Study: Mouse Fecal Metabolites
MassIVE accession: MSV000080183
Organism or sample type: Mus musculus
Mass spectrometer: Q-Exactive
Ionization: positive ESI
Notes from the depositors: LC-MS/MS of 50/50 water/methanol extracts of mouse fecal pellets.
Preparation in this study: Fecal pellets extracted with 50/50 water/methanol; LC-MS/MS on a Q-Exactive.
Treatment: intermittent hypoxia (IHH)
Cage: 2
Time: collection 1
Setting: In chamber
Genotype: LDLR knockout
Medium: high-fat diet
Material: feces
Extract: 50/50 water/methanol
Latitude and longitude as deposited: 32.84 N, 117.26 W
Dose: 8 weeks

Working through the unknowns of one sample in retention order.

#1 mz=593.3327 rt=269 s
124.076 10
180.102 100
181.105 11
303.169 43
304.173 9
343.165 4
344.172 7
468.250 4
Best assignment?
[M+H]+ of C33H44N4O6; best candidate, uncertain: Urobilinogen, CCC1=C(C)C(Cc2[nH]c(Cc3[nH]c(CC4NC(=O)C(C)=C4CC)c(C)c3CCC(=O)O)c(CCC(=O)O)c2C)NC1=O. Class: Tetrapyrroles and derivatives.
Chance of each structure for C33H44N4O6 [M+H]+: Urobilinogen, CCC1=C(C)C(Cc2[nH]c(Cc3[nH]c(CC4NC(=O)C(C)=C4CC)c(C)c3CCC(=O)O)c(CCC(=O)O)c2C)NC1=O (65%) | CCC1=C(C)C(Cc2[nH]c(Cc3[nH]c(CC4NC(=O)C(CC)=C4C)c(C)c3CCC(=O)O)c(CCC(=O)O)c2C)NC1=O (6%) | none of these (29%)
Peak assignments: m/z 124.076 C7H10NO+ | m/z 180.102 C10H14NO2+

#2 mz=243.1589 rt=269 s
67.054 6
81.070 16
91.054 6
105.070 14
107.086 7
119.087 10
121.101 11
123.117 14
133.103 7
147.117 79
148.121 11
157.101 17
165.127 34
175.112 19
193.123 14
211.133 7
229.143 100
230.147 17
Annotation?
Tentatively the lipid FA 12:2;O2 methyl ester (C13H22O4, [M+H]+).
Peak assignments: m/z 67.054 C5H7+ | m/z 81.070 C6H9+ | m/z 91.054 C7H7+ | m/z 105.070 C8H9+ | m/z 107.086 C8H11+ | m/z 119.087 C9H11+ | m/z 121.101 C9H13+ | m/z 123.117 C9H15+ | m/z 133.103 C10H13+ | m/z 147.117 C11H15+ (C2H8O4 lost) | m/z 157.101 C12H13+ (CH10O4 lost) | m/z 165.127 C11H17O+ (C2H6O3 lost) | m/z 175.112 C12H15O+ (CH8O3 lost) | m/z 193.123 C12H17O2+ (CH6O2 lost) | m/z 211.133 C12H19O3+ (CH4O lost) | m/z 229.143 C12H21O4+ (CH2 lost)

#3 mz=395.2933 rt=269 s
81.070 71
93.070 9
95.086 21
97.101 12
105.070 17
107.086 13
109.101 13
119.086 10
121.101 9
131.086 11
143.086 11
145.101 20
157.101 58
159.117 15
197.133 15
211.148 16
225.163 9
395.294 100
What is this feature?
The ion is C27H39O2+. This scan alone may not settle the call.
Peak assignments: m/z 81.070 C6H9+ | m/z 93.070 C7H9+ | m/z 95.086 C7H11+ | m/z 97.101 C7H13+ | m/z 105.070 C8H9+ | m/z 107.086 C8H11+ | m/z 109.101 C8H13+ | m/z 119.086 C9H11+ | m/z 121.101 C9H13+ | m/z 131.086 C10H11+ | m/z 143.086 C11H11+ | m/z 145.101 C11H13+ | m/z 157.101 C12H13+ | m/z 159.117 C12H15+ | m/z 197.133 C15H17+ | m/z 211.148 C16H19+ | m/z 225.163 C17H21+ | m/z 395.294 C27H39O2+ (precursor)

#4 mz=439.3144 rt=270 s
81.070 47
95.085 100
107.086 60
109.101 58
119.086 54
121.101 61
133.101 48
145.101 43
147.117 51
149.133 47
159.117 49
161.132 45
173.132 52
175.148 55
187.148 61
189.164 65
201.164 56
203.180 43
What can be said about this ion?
Tentative composition C27H44NaO3+. Another ion of the same compound would help confirm this.
Peak assignments: m/z 81.070 C6H9+ | m/z 95.085 C7H11+ | m/z 107.086 C8H11+ | m/z 109.101 C8H13+ | m/z 119.086 C9H11+ | m/z 121.101 C9H13+ | m/z 133.101 C10H13+ | m/z 145.101 C11H13+ | m/z 147.117 C11H15+ | m/z 149.133 C11H17+ | m/z 159.117 C12H15+ | m/z 161.132 C12H17+ | m/z 173.132 C13H17+ | m/z 175.148 C13H19+ | m/z 187.148 C14H19+ | m/z 189.164 C14H21+ | m/z 201.164 C15H21+ | m/z 203.180 C15H23+

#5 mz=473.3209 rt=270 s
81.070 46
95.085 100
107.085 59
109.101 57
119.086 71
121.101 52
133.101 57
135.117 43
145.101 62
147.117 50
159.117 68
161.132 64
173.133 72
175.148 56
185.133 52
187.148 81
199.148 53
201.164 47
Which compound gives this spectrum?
Tentative composition C29H45O5+. This scan alone may not settle the call.
Peak assignments: m/z 81.070 C6H9+ | m/z 95.085 C7H11+ | m/z 107.085 C8H11+ | m/z 109.101 C8H13+ | m/z 119.086 C9H11+ | m/z 121.101 C9H13+ | m/z 133.101 C10H13+ | m/z 135.117 C10H15+ | m/z 145.101 C11H13+ | m/z 147.117 C11H15+ | m/z 159.117 C12H15+ | m/z 161.132 C12H17+ | m/z 173.133 C13H17+ | m/z 175.148 C13H19+ | m/z 185.133 C14H17+ | m/z 187.148 C14H19+ | m/z 199.148 C15H19+ | m/z 201.164 C15H21+

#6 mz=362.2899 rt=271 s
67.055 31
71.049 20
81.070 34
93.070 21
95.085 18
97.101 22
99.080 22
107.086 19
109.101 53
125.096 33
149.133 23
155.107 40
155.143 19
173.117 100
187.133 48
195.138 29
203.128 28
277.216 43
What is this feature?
C19H40NO5+; most likely C19H36O5 as [M+NH4]+. No structure assigned. Class: Fatty Acyls.
Peak assignments: m/z 67.055 C5H7+ | m/z 71.049 C4H7O+ | m/z 81.070 C6H9+ | m/z 93.070 C7H9+ | m/z 95.085 C7H11+ | m/z 97.101 C7H13+ | m/z 99.080 C6H11O+ | m/z 107.086 C8H11+ | m/z 109.101 C8H13+ | m/z 125.096 C8H13O+ | m/z 149.133 C11H17+ | m/z 155.107 C9H15O2+ | m/z 155.143 C10H19O+ | m/z 173.117 C9H17O3+ | m/z 187.133 C10H19O3+ | m/z 195.138 C12H19O2+ | m/z 203.128 C10H19O4+ | m/z 277.216 C18H29O2+ (CH11NO3 lost)

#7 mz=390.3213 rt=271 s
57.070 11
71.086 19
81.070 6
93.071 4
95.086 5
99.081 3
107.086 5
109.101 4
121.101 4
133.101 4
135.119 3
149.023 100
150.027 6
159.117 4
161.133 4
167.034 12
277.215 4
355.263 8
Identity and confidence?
The ion is C21H44NO5+. This scan alone may not settle the call.

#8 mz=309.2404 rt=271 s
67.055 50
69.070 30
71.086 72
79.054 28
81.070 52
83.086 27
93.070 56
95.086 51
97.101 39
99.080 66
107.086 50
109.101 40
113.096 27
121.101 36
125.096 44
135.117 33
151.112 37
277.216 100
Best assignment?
Likely the lipid FA 18:3;O methyl ester (C19H32O3, [M+H]+).
Peak assignments: m/z 67.055 C5H7+ | m/z 69.070 C5H9+ | m/z 71.086 C5H11+ | m/z 79.054 C6H7+ | m/z 81.070 C6H9+ | m/z 83.086 C6H11+ | m/z 93.070 C7H9+ | m/z 95.086 C7H11+ | m/z 97.101 C7H13+ | m/z 99.080 C6H11O+ | m/z 107.086 C8H11+ | m/z 109.101 C8H13+ | m/z 113.096 C7H13O+ | m/z 121.101 C9H13+ | m/z 125.096 C8H13O+ | m/z 135.117 C10H15+ | m/z 151.112 C10H15O+ | m/z 277.216 C18H29O2+ (CH4O lost)

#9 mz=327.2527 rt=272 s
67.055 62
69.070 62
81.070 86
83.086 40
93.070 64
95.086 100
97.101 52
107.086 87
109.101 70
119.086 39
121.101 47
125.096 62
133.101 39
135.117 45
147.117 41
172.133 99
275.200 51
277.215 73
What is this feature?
C19H35O4+; most likely C19H34O4 as [M+H]+. No structure assigned.
Peak assignments: m/z 67.055 C5H7+ | m/z 69.070 C5H9+ | m/z 81.070 C6H9+ | m/z 83.086 C6H11+ | m/z 93.070 C7H9+ | m/z 95.086 C7H11+ | m/z 97.101 C7H13+ | m/z 107.086 C8H11+ | m/z 109.101 C8H13+ | m/z 119.086 C9H11+ | m/z 121.101 C9H13+ | m/z 125.096 C8H13O+ | m/z 133.101 C10H13+ | m/z 135.117 C10H15+ | m/z 147.117 C11H15+ | m/z 275.200 C18H27O2+ (CH8O2 lost) | m/z 277.215 C18H29O2+ (CH6O2 lost)

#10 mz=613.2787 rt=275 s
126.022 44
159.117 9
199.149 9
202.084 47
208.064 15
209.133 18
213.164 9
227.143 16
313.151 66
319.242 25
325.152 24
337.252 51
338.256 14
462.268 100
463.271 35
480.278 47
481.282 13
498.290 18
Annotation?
[M+NH4]+ of C26H45NO10S2; a weak lead is 3-Sulfocholyltaurine, CC(CCC(=O)NCCS(=O)(=O)O)C1CCC2C3C(O)CC4CC(OS(=O)(=O)O)CCC4(C)C3CC(O)C12C or something close to it. Class: Steroids and steroid derivatives.
Chance of each structure for C26H45NO10S2 [M+NH4]+: 3-Sulfocholyltaurine, CC(CCC(=O)NCCS(=O)(=O)O)C1CCC2C3C(O)CC4CC(OS(=O)(=O)O)CCC4(C)C3CC(O)C12C (16%) | CC(CCC(=O)NCCS(=O)(=O)O)C1CCC2C3C(OS(=O)(=O)O)CC4CC(O)CCC4(C)C3CC(O)C12C (4%) | none of these (80%)
Peak assignments: m/z 126.022 C2H8NO3S+ | m/z 159.117 C12H15+ | m/z 199.149 C15H19+ | m/z 208.064 C7H14NO4S+ | m/z 213.164 C16H21+ | m/z 227.143 C16H19O+ | m/z 498.290 C23H48NO6S2+

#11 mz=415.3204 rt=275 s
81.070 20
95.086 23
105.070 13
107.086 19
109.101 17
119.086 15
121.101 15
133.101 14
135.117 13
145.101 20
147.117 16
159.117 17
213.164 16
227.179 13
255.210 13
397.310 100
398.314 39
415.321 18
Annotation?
[M+H-2H2O]+ of C27H46O5; a weak lead is trihydroxycholestanoic acid, CC(CCCC(C)C1CCC2C3C(O)CC4CC(O)CCC4(C)C3CC(O)C12C)C(=O)O or something close to it. Class: Steroids and steroid derivatives.
Chance of each structure for C27H46O5 [M+H-2H2O]+: trihydroxycholestanoic acid, CC(CCCC(C)C1CCC2C3C(O)CC4CC(O)CCC4(C)C3CC(O)C12C)C(=O)O (16%) | CCC1C(O)C2C(CC(O)C3(C)C(C(C)CC(C)C(=O)O)CCC23)C2(C)CCC(O)CC12 (3%) | none of these (81%)
Peak assignments: m/z 81.070 C6H9+ | m/z 95.086 C7H11+ | m/z 105.070 C8H9+ | m/z 107.086 C8H11+ | m/z 109.101 C8H13+ | m/z 119.086 C9H11+ | m/z 121.101 C9H13+ | m/z 133.101 C10H13+ | m/z 135.117 C10H15+ | m/z 145.101 C11H13+ | m/z 147.117 C11H15+ | m/z 159.117 C12H15+ | m/z 213.164 C16H21+ | m/z 227.179 C17H23+ | m/z 255.210 C19H27+ | m/z 397.310 C27H41O2+ (H2O lost) | m/z 415.321 C27H43O3+ (precursor)

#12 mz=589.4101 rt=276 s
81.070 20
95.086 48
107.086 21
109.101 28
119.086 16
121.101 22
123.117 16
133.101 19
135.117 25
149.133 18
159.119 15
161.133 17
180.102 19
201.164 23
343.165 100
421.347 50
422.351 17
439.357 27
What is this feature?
The ion is C35H57O7+.
Peak assignments: m/z 81.070 C6H9+ | m/z 95.086 C7H11+ | m/z 107.086 C8H11+ | m/z 109.101 C8H13+ | m/z 119.086 C9H11+ | m/z 121.101 C9H13+ | m/z 123.117 C9H15+ | m/z 133.101 C10H13+ | m/z 135.117 C10H15+ | m/z 149.133 C11H17+ | m/z 161.133 C12H17+ | m/z 201.164 C15H21+ | m/z 421.347 C30H45O+ | m/z 439.357 C30H47O2+

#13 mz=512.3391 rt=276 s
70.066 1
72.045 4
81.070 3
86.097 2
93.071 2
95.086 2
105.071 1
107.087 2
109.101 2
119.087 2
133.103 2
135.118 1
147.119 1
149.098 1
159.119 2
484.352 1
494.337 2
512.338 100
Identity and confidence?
Tentative composition C31H46NO5+. Another ion of the same compound would help confirm this.
Peak assignments: m/z 70.066 C4H8N+ | m/z 72.045 C3H6NO+ | m/z 81.070 C6H9+ | m/z 86.097 C5H12N+ | m/z 93.071 C7H9+ | m/z 95.086 C7H11+ | m/z 105.071 C8H9+ | m/z 107.087 C8H11+ | m/z 109.101 C8H13+ | m/z 119.087 C9H11+ | m/z 135.118 C10H15+ | m/z 512.338 C31H46NO5+ (precursor)

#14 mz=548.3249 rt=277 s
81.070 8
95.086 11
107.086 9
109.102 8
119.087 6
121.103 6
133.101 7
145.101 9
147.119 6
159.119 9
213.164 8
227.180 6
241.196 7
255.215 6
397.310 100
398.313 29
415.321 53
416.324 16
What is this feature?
C27H50NO8S+; most likely C27H46O8S as [M+NH4]+. No structure assigned. Class: Steroids and steroid derivatives.
Chance of each structure for C27H46O8S [M+NH4]+: CC(CCCC(C)C1CCC2C3C(O)CC4CC(OS(=O)(=O)O)CCC4(C)C3CC(O)C12C)C(=O)O (in silico) (10%) | none of these (90%)
Peak assignments: m/z 81.070 C6H9+ | m/z 95.086 C7H11+ | m/z 107.086 C8H11+ | m/z 109.102 C8H13+ | m/z 119.087 C9H11+ | m/z 133.101 C10H13+ | m/z 145.101 C11H13+ | m/z 147.119 C8H19S+ | m/z 159.119 C9H19S+ | m/z 213.164 C16H21+ | m/z 227.180 C17H23+ | m/z 241.196 C18H25+ | m/z 255.215 C16H31S+ | m/z 397.310 C24H45O2S+ | m/z 415.321 C24H47O3S+

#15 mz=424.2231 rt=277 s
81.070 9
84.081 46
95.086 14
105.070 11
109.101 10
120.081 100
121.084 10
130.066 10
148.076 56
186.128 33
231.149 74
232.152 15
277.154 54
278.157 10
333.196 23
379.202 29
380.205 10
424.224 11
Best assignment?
C24H30N3O4+; most likely C24H29N3O4 as [M+H]+. No structure assigned. Class: Carboxylic acids and derivatives.
Peak assignments: m/z 81.070 C6H9+ | m/z 84.081 C5H10N+ | m/z 95.086 C7H11+ | m/z 105.070 C8H9+ | m/z 109.101 C8H13+ | m/z 120.081 C8H10N+ | m/z 130.066 C9H8N+ | m/z 148.076 C9H10NO+ | m/z 186.128 C13H16N+ | m/z 231.149 C14H19N2O+ | m/z 277.154 C15H21N2O3+ | m/z 333.196 C22H25N2O+ (C2H5NO3 lost) | m/z 379.202 C23H27N2O3+ (CH3NO lost) | m/z 424.224 C24H30N3O4+ (precursor)

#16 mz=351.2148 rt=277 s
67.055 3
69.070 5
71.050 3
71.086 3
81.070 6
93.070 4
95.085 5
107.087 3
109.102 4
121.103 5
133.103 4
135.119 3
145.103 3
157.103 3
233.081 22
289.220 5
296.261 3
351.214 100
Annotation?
Tentative composition C18H32NaO5+.
Peak assignments: m/z 67.055 C5H7+ | m/z 69.070 C5H9+ | m/z 71.050 C4H7O+ | m/z 71.086 C5H11+ | m/z 81.070 C6H9+ | m/z 93.070 C7H9+ | m/z 95.085 C7H11+ | m/z 107.087 C8H11+ | m/z 109.102 C8H13+ | m/z 121.103 C9H13+ | m/z 351.214 C18H32NaO5+ (precursor)

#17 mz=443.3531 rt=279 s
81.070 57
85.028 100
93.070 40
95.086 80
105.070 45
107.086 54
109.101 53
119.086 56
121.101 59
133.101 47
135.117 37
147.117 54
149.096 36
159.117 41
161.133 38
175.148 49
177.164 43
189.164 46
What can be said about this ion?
Fragments with one fitting formula: 159.117 C12H15+, 147.117 C11H15+, 135.117 C10H15+, 133.101 C10H13+, 121.101 C9H13+, 119.086 C9H11+, 109.101 C8H13+, 107.086 C8H11+, 105.070 C8H9+, 95.086 C7H11+, 93.070 C7H9+, 85.028 C4H5O2+, 81.070 C6H9+. No formula scored well. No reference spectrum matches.

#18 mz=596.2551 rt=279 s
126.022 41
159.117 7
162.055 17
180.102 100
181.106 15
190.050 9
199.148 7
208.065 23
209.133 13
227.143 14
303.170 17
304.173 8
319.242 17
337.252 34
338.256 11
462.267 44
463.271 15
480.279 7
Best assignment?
[M+H]+ of C26H45NO10S2; a weak lead is 3-Sulfocholyltaurine, CC(CCC(=O)NCCS(=O)(=O)O)C1CCC2C3C(O)CC4CC(OS(=O)(=O)O)CCC4(C)C3CC(O)C12C or something close to it. Class: Steroids and steroid derivatives.
Chance of each structure for C26H45NO10S2 [M+H]+: 3-Sulfocholyltaurine, CC(CCC(=O)NCCS(=O)(=O)O)C1CCC2C3C(O)CC4CC(OS(=O)(=O)O)CCC4(C)C3CC(O)C12C (17%) | CC(CCC(=O)NCCS(=O)(=O)O)C1CCC2C3C(OS(=O)(=O)O)CC4CC(O)CCC4(C)C3CC(O)C12C (9%) | CC(CCC(=O)NCCS(=O)(=O)O)C1CCC2C3C(OS(=O)(=O)O)C(O)C4CC(O)CCC4(C)C3CCC12C (5%) | none of these (69%)
Peak assignments: m/z 126.022 C2H8NO3S+ | m/z 159.117 C12H15+ | m/z 162.055 C9H8NO2+ | m/z 180.102 C10H14NO2+ | m/z 190.050 C10H8NO3+ | m/z 199.148 C15H19+ | m/z 208.065 C7H14NO4S+ | m/z 209.133 C16H17+ | m/z 227.143 C16H19O+ | m/z 319.242 C24H31+ | m/z 337.252 C24H33O+

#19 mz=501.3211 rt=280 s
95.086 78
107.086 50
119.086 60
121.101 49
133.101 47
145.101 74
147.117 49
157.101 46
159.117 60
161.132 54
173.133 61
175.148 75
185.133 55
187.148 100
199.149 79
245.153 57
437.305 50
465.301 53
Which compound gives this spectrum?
Precursor loses 2 H2O to 465.301, CH2O2 + H2O to 437.305. Fragments with one fitting formula: 159.117 C12H15+, 147.117 C11H15+, 145.101 C11H13+, 133.101 C10H13+, 121.101 C9H13+, 119.086 C9H11+, 95.086 C7H11+. No formula scored well. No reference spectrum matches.

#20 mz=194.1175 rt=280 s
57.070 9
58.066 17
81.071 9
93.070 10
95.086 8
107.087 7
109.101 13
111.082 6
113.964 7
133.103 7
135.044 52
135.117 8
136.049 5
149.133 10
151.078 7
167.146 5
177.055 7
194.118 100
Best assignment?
C11H16NO2+; most likely C11H16NO2 as [M]+. No structure assigned.
Chance of each structure for C11H16NO2 [M]+: (4-carboxyphenyl)methyl-trimethylazanium, C[N+](C)(C)Cc1ccc(C(=O)O)cc1 (46%) | none of these (54%)
Peak assignments: m/z 57.070 C4H9+ | m/z 58.066 C3H8N+ | m/z 81.071 C6H9+ | m/z 93.070 C7H9+ | m/z 95.086 C7H11+ (C4H5NO2 lost) | m/z 107.087 C8H11+ (C3H5NO2 lost) | m/z 109.101 C8H13+ (C3H3NO2 lost) | m/z 111.082 C7H11O+ (C4H5NO lost) | m/z 135.044 C8H7O2+ (C3H9N lost) | m/z 135.117 C10H15+ (CHNO2 lost) | m/z 194.118 C11H16NO2+ (precursor)

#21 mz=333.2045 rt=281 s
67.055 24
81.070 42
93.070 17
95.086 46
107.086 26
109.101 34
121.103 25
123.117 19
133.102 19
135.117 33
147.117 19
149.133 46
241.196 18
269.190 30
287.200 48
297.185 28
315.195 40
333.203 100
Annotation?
Precursor loses H2O to 315.195, 2 H2O to 297.185, CH2O2 to 287.200, CH2O2 + H2O to 269.190. Fragments with one fitting formula: 149.133 C11H17+, 147.117 C11H15+, 135.117 C10H15+, 133.102 C10H13+, 123.117 C9H15+, 121.103 C9H13+, 109.101 C8H13+, 107.086 C8H11+, 95.086 C7H11+, 93.070 C7H9+, 81.070 C6H9+, 67.055 C5H7+. No formula scored well. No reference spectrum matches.

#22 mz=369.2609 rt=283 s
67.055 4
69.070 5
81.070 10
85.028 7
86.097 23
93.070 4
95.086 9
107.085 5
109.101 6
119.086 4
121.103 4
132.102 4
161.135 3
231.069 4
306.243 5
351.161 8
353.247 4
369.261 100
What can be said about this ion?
Fragments with one fitting formula: 119.086 C9H11+, 109.101 C8H13+, 93.070 C7H9+, 86.097 C5H12N+, 85.028 C4H5O2+, 81.070 C6H9+, 69.070 C5H9+, 67.055 C5H7+. Commonly read as 86.097 (leucine or isoleucine immonium), though other structures fit. No formula scored well. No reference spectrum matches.

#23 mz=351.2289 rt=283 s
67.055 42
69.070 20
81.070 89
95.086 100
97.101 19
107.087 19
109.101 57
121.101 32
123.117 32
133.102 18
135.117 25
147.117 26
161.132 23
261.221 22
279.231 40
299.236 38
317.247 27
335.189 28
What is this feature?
Tentative composition C24H31O2+. Possibly formed in the source.
Peak assignments: m/z 67.055 C5H7+ | m/z 69.070 C5H9+ | m/z 81.070 C6H9+ | m/z 95.086 C7H11+ | m/z 97.101 C7H13+ | m/z 107.087 C8H11+ | m/z 109.101 C8H13+ | m/z 121.101 C9H13+ | m/z 123.117 C9H15+ | m/z 133.102 C10H13+ | m/z 135.117 C10H15+ | m/z 147.117 C11H15+ | m/z 161.132 C12H17+

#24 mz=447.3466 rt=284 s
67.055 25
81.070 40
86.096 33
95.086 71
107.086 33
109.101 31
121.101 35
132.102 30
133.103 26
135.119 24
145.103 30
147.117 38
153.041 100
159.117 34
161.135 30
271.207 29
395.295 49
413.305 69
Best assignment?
Fragments with one fitting formula: 147.117 C11H15+, 121.101 C9H13+, 109.101 C8H13+, 107.086 C8H11+, 86.096 C5H12N+, 81.070 C6H9+, 67.055 C5H7+. Commonly read as 86.096 (leucine or isoleucine immonium), though other structures fit. No formula scored well. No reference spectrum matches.

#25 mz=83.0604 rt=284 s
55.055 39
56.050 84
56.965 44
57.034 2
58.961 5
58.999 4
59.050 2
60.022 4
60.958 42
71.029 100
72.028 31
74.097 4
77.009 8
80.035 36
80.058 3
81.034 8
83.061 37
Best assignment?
The ion is C4H7N2+. This scan alone may not settle the call. Much of the strong signal is not assigned to this ion.
